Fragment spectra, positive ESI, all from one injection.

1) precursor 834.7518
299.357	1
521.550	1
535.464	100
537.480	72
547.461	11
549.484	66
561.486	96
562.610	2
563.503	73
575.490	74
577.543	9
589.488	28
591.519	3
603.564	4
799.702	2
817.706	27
Tentative composition C52H100NO6+. A better scan would help confirm this. Retention 27.2 min.

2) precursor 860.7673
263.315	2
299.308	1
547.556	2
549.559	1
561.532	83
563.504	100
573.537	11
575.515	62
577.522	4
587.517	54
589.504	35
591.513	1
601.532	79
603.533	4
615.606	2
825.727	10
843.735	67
Tentative composition C54H102NO6+. A better scan would help confirm this. Retention 27.2 min.

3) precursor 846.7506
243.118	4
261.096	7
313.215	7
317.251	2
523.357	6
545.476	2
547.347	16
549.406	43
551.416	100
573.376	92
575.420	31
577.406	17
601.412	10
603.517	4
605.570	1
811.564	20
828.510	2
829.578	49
Tentative composition C53H100NO6+. Some main peaks are unassigned, so the spectrum may be mixed. Retention 27.2 min.

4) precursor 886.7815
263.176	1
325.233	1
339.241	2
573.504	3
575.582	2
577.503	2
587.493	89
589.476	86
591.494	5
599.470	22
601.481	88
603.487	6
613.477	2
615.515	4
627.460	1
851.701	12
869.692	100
Tentative composition C56H104NO6+. A better scan would help confirm this. Retention 27.3 min.

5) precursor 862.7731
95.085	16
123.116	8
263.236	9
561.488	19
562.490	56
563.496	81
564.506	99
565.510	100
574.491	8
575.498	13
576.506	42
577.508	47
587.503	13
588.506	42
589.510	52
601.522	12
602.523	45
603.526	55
Composition C54H102NO6+; not identified further. The selected precursor is its M+2 isotope peak. Retention 27.3 min.

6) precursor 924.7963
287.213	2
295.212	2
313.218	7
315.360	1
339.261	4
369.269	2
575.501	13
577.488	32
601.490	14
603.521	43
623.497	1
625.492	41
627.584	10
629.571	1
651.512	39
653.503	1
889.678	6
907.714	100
Tentative composition C59H106NO6+. Some main peaks are unassigned, so the spectrum may be mixed. Retention 27.3 min.

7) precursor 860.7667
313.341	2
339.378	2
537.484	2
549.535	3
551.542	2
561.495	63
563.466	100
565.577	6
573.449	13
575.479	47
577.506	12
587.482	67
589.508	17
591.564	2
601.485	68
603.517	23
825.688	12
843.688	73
Tentative composition C54H102NO6+. Some main peaks are unassigned, so the spectrum may be mixed. Retention 27.3 min.

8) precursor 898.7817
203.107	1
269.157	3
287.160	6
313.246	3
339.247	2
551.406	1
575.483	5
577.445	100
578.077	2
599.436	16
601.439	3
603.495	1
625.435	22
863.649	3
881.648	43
Tentative composition C57H104NO6+. Retention 27.4 min.
Fragment ions: 577.445 = C35H61O6+

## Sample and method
Mass spectrometer: LTQ Velos ETD
Method: LC-MS/MS lipidomics positive mode
Run type: pooled QC
Project: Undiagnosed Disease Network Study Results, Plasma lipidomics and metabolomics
